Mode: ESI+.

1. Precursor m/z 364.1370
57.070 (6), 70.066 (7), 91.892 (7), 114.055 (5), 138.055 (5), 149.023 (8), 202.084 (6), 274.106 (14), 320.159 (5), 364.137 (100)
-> Losses from the precursor: C6H10O5 to 202.084. Fragments with one fitting formula: 138.055 C7H8NO2+, 114.055 C5H8NO2+, 70.066 C4H8N+, 57.070 C4H9+. Retention 1.8 min.

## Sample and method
Source: Mus musculus
Acquired on: Q Exactive
This injection: material: feces; method: C18 positive mode DDA Q Exactive
Project: Maternal Infant Mouse Antibiotics
